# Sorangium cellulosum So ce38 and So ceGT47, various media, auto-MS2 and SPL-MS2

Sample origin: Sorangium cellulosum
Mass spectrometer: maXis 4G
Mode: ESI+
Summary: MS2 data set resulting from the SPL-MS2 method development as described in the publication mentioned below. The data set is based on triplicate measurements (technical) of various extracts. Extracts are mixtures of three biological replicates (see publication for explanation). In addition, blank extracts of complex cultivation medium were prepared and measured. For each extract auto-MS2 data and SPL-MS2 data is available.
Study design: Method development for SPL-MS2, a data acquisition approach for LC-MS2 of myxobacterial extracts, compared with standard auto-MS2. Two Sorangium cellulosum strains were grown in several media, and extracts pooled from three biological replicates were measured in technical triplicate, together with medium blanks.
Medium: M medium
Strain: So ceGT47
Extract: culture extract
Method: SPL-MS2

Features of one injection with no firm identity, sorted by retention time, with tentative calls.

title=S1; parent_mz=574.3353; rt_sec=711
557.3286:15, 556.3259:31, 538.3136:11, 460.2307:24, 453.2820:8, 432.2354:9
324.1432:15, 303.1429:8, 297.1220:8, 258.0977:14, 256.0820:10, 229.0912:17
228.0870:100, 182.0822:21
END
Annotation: Losses from the precursor: H2O to 556.3259, 2 H2O to 538.3136. Ranked ion formulas (unconfirmed): C32H48NO8+, score 0.90. If C32H48NO8+: main product ions: 556.3259 C32H46NO7+, 538.3136 C32H44NO6+, 460.2307 C25H34NO7+, 453.2820 C25H41O7+, 432.2354 C24H34NO6+, 324.1432 C16H22NO6+, 303.1429 C14H23O7+, 258.0977 C11H16NO6+, 256.0820 C11H14NO6+, 228.0870 C10H14NO5+, 182.0822 C9H12NO3+.

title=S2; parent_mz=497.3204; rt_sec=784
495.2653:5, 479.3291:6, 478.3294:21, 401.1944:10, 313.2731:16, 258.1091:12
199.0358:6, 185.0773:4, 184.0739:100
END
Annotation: Ranked ion formulas (unconfirmed): C26H45N2O7+, score 0.12.

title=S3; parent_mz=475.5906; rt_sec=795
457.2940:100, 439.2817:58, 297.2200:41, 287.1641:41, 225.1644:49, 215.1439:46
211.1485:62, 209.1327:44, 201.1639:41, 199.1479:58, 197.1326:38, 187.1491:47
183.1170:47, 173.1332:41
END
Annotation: Fragments with one fitting formula: 173.1332 C13H17+.

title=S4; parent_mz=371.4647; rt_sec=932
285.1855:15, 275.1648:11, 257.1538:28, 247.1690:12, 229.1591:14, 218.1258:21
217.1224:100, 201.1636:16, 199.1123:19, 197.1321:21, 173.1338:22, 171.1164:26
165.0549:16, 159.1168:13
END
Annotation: Fragments with one fitting formula: 171.1164 C13H15+, 159.1168 C12H15+.
